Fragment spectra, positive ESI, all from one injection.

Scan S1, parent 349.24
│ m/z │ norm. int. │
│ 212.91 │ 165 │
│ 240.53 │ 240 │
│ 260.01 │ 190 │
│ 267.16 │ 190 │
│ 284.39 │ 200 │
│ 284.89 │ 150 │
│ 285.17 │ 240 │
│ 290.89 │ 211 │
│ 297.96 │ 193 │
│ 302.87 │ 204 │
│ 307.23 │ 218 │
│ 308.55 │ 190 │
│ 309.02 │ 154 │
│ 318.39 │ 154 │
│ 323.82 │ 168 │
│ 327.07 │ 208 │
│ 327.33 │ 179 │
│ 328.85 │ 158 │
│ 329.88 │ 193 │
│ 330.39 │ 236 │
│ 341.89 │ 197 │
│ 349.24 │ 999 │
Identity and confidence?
Best ion formula, uncertain: C21H33O4+. The call may need more than this one scan. Elutes at 7.7 min.

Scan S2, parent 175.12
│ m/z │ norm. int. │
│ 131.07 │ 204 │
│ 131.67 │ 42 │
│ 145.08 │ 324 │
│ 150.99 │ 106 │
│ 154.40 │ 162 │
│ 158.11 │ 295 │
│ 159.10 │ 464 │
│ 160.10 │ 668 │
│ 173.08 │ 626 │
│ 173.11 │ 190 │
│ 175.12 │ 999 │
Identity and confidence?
Best ion formula, uncertain: C11H15N2+. The call may need more than this one scan. Elutes at 11.5 min.

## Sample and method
Study organism: Montastraea annularis
MS platform: maXis
Method: maXis
Dataset: M annularis microbial community isolates
